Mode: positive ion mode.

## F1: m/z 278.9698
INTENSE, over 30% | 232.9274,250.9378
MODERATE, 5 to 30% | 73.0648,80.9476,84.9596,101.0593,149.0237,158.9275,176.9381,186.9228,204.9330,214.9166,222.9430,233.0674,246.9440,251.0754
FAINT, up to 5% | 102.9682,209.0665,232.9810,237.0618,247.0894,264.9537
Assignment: Reads as inorganic or metal-containing ion. Confidence 0.80. Observed at 8.9 min.

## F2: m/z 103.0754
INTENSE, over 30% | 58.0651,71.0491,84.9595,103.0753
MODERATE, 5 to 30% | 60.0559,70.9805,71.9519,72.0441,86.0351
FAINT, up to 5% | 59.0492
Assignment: Ion C5H11O2+, likely [M+H]+ of C5H10O2; structure open. Observed at 9.0 min.

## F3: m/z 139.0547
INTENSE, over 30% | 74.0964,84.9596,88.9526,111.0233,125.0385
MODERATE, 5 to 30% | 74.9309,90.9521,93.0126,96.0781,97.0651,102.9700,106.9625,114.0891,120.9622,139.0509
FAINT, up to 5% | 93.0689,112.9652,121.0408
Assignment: Precursor loses C2H4 to 111.0233. Observed at 9.0 min.

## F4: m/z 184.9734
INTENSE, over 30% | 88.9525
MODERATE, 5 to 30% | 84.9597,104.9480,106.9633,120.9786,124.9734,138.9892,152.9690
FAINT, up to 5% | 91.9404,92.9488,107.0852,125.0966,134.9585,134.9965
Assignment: Reads as inorganic or metal-containing ion. Confidence 0.80. Observed at 9.0 min.

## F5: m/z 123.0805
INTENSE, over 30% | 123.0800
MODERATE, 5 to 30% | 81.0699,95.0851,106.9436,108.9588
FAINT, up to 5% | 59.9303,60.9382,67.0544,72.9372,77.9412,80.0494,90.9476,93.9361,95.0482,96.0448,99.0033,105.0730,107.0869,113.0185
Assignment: Ion C8H11O+, likely [M+H]+ of C8H10O; structure open. Observed at 9.0 min.

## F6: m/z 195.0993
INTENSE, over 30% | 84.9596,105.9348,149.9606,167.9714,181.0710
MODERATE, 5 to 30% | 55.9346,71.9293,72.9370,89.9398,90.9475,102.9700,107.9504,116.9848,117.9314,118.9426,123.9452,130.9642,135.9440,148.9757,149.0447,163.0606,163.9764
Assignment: Reads as inorganic or metal-containing ion. Confidence 0.80. Observed at 9.0 min.

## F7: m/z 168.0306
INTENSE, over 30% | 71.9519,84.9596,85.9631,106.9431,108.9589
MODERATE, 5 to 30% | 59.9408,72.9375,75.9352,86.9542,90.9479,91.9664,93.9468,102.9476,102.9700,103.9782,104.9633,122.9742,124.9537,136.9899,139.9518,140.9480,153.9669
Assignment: Reads as inorganic or metal-containing ion. Confidence 0.80. Observed at 9.0 min.

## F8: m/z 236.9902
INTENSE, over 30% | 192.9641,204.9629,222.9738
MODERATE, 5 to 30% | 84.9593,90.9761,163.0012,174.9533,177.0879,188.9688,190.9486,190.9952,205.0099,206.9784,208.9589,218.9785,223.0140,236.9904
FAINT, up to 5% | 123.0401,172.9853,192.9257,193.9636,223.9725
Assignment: Reads as inorganic or metal-containing ion. Confidence 0.80. Observed at 9.0 min.

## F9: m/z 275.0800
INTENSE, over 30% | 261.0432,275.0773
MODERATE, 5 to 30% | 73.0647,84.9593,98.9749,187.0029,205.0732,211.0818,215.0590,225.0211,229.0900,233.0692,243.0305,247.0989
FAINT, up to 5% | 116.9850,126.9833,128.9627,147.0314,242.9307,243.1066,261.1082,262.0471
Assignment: Precursor loses C2H2O to 233.0692, C2H4O2 to 215.0590. Observed at 9.0 min.

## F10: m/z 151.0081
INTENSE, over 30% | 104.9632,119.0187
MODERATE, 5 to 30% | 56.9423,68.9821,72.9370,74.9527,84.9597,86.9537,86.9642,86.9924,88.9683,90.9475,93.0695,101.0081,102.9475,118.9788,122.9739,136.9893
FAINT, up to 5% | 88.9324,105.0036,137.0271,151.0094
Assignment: Reads as inorganic or metal-containing ion. Confidence 0.80. Observed at 9.0 min.

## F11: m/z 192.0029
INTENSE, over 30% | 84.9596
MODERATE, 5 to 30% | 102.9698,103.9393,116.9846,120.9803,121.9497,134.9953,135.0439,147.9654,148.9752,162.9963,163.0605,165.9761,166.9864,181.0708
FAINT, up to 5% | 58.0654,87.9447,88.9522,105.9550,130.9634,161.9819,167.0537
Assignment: Reads as inorganic or metal-containing ion. Confidence 0.80. Observed at 9.0 min.

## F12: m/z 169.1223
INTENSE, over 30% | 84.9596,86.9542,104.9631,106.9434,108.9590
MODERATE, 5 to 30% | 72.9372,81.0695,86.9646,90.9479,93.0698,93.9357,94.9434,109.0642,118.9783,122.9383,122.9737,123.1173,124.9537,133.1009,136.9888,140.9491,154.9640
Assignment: Ion C10H17O2+, likely [M+H]+ of C10H16O2; structure open. Much of the strong signal is not assigned to this ion. Observed at 9.0 min.

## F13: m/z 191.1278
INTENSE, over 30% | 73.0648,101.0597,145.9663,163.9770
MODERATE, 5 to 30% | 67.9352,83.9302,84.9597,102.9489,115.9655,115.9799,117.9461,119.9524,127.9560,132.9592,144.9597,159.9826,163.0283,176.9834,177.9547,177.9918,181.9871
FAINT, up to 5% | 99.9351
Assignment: Composition C9H19O4+; not identified further. This scan alone may not settle the call. Much of the strong signal is not assigned to this ion. Observed at 9.0 min.

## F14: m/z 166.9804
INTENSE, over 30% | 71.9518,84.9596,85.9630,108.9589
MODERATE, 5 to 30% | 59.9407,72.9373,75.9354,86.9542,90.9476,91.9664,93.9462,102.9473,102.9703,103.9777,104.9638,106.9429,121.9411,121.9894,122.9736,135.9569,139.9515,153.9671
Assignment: Reads as inorganic or metal-containing ion. Confidence 0.80. Observed at 9.0 min.

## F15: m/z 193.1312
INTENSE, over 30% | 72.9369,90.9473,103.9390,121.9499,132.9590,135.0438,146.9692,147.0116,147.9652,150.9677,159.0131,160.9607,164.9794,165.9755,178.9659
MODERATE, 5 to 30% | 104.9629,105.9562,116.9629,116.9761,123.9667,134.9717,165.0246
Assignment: Reads as inorganic or metal-containing ion. Confidence 0.80. Observed at 9.0 min.

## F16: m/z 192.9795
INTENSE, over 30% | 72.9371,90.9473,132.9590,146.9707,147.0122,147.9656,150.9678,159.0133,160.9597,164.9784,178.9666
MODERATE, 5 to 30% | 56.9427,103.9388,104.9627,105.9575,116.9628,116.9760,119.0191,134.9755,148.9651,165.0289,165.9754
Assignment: Reads as inorganic or metal-containing ion. Confidence 0.80. Observed at 9.0 min.

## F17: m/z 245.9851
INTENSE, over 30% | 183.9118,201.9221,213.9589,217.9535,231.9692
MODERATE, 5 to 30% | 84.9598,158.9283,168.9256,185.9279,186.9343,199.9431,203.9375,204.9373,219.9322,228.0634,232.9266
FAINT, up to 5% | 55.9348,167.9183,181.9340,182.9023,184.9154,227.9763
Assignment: Reads as inorganic or metal-containing ion. Confidence 0.80. Observed at 9.0 min.

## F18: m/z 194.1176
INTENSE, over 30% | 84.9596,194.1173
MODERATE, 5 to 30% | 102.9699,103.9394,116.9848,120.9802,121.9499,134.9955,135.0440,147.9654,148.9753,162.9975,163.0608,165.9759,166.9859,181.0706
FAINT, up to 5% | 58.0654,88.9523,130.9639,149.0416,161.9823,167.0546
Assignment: Ion formula probably C11H16NO2+. The call may need more than this one scan. Much of the strong signal is not assigned to this ion. Observed at 9.0 min.

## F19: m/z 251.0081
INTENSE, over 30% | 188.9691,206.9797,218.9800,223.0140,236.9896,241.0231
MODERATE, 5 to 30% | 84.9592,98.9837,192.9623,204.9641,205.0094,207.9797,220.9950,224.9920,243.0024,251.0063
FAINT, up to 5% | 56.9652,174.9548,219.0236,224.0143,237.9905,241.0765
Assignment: Reads as inorganic or metal-containing ion. Confidence 0.80. Observed at 9.0 min.

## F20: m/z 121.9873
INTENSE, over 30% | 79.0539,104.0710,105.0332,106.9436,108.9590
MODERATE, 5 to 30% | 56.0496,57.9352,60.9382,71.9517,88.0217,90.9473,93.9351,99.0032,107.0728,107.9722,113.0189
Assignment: Unknown. Observed at 9.0 min.

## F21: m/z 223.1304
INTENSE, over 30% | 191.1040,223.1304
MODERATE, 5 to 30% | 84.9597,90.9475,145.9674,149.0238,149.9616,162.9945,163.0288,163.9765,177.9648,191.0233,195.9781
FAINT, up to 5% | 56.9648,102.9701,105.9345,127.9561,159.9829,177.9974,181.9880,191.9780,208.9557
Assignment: Ion formula probably C11H20NaO3+. Confidence 0.89. Observed at 9.0 min.
Chance of each structure for C11H20O3 [M+Na]+: 5-hydroxy-2-methoxy-2,6,6-trimethylhept-4-en-3-one, COC(C)(C)C(=O)C=C(O)C(C)(C)C, p=0.17; something else, p=0.83
Fragment ions: 223.1304 precursor; 191.1040 C10H16NaO2+

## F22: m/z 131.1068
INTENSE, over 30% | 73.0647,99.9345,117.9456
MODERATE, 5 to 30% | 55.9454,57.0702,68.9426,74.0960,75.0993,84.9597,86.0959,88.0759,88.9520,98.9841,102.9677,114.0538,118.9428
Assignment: Unassigned. Observed at 9.0 min.

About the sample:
Source: Mus musculus
MS platform: Q Exactive HF
Material: pancreatic islets
Dataset: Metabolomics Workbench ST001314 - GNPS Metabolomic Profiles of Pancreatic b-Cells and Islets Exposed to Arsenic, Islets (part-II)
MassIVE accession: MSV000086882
